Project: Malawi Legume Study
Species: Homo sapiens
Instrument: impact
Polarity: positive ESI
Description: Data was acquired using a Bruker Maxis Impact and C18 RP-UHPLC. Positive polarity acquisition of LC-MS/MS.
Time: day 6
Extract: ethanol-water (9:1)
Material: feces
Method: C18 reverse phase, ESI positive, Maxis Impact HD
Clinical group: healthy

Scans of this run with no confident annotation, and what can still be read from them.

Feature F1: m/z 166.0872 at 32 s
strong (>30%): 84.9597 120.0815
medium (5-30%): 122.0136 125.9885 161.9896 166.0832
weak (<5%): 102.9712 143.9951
Likely Phenylalanine, NC(Cc1ccccc1)C(=O)O (C9H11NO2, [M+H]+). This scan alone may not settle the call.
Structure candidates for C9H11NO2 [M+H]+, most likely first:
Phenylalanine, NC(Cc1ccccc1)C(=O)O (0.75)
not listed (0.25)
Peaks:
120.0815 = C8H10N+ phenylalanine immonium

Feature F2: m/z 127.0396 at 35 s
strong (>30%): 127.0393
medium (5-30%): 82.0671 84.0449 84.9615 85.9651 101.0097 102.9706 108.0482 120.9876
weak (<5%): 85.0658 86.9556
Tentative composition C6H7O3+. This scan alone may not settle the call.

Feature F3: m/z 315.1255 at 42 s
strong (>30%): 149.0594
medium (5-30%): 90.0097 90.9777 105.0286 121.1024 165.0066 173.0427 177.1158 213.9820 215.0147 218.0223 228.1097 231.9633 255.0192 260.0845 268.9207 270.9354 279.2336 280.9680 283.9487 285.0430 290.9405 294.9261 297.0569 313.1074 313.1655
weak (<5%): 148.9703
C18H19O5+; most likely C18H18O5 as [M+H]+. No structure assigned. This scan alone may not settle the call.
Structure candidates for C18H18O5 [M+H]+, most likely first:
Diethylene glycol dibenzoate, O=C(OCCOCCOC(=O)c1ccccc1)c1ccccc1 (0.36)
not listed (0.64)
Peaks:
121.1024 = C9H13+
149.0594 = C9H9O2+

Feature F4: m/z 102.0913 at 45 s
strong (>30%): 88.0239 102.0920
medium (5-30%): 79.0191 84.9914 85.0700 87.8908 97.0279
Composition C5H12NO+; not identified further. This scan alone may not settle the call.

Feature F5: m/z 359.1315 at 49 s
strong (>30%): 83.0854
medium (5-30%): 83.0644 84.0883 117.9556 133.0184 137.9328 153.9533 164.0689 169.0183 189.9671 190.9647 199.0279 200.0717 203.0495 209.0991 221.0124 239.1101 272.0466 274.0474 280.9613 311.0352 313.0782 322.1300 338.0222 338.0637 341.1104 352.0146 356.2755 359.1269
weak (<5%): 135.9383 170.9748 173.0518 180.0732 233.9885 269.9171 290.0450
Tentative composition C12H27N2O6S2+. This ion alone may not settle the call.
Peaks:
83.0854 = C6H11+
137.9328 = CNO3S2+
169.0183 = C4H9O5S+
190.9647 = C5H3O6S+
199.0279 = C5H11O6S+
313.0782 = C11H21O6S2+ loss of CH6N2

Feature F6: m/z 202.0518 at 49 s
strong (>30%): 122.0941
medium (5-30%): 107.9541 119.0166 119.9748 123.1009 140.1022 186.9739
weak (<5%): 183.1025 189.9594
Likely Cyclamate, O=S(=O)(O)NC1CCCCC1 (C6H13NO3S, [M+Na]+). Likely class: Organic sulfuric acids and derivatives. This scan alone may not settle the call.
Structure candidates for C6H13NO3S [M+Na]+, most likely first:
Cyclamate, O=S(=O)(O)NC1CCCCC1 (0.73)
not listed (0.27)
Peaks:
119.0166 = C4H7O2S+ loss of C2H6NNaO
122.0941 = C6H13NNa+ loss of SO3

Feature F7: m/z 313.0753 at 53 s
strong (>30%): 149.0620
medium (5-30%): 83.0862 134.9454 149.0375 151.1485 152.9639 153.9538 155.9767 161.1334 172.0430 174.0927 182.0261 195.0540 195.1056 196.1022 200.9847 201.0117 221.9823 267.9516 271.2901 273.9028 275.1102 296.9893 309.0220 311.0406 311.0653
By mass alone: 161.1334 C12H17+, 83.0862 C6H11+.

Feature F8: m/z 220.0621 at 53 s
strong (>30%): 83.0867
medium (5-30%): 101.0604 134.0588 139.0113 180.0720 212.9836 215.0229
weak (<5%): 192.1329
Tentative composition C6H15NNaO4S+. This ion alone may not settle the call.
Peaks:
83.0867 = C6H11+
101.0604 = C5H9O2+

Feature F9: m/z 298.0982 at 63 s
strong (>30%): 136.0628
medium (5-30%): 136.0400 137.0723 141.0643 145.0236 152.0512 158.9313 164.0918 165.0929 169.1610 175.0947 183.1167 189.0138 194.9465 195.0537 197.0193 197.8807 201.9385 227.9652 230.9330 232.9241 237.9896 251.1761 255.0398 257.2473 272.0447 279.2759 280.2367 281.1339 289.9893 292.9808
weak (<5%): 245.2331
[M+H]+ of C11H15N5O3S; best candidate, uncertain: 5'-methylthioadenosine, CSCC1OC(n2cnc3c(N)ncnc32)C(O)C1O. This scan alone may not settle the call.
Structure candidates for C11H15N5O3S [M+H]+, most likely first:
5'-methylthioadenosine, CSCC1OC(n2cnc3c(N)ncnc32)C(O)C1O (0.52)
CSC1C(O)C(CO)OC1n1cnc2c(N)ncnc21 (0.12)
CC1(n2cnc3c(N)ncnc32)OC(CO)C(O)C1S (0.05)
not listed (0.31)
Peaks:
136.0400 = C7H6NO2+
136.0628 = C5H6N5+
137.0723 = C7H9N2O+
189.0138 = C9H5N2OS+
195.0537 = C7H7N4O3+

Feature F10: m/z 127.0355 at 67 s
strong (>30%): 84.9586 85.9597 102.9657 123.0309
Reads as inorganic or metal-containing ion. This scan alone may not settle the call.

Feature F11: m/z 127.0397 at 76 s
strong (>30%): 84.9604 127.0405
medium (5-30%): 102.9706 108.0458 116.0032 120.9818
Tentative composition C6H7O3+. This scan alone may not settle the call. Some main peaks are unassigned, so the spectrum may be mixed.

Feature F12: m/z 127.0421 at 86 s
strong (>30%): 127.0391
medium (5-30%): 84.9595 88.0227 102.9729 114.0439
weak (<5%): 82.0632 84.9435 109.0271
Reads as inorganic or metal-containing ion. This scan alone may not settle the call.

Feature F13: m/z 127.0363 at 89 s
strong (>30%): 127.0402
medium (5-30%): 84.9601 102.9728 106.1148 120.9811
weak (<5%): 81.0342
Reads as inorganic or metal-containing ion. This scan alone may not settle the call.

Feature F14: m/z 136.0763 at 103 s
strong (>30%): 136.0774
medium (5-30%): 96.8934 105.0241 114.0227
Tentative composition C8H10NO+. This scan alone may not settle the call.

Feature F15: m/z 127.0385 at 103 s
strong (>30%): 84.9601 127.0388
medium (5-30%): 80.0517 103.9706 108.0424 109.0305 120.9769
Tentative composition C6H7O3+. This scan alone may not settle the call.

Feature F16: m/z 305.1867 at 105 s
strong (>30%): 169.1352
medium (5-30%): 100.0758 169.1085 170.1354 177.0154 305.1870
Tentative formulas, best first: C17H25N2O3+ (score 0.13, explains 33%).
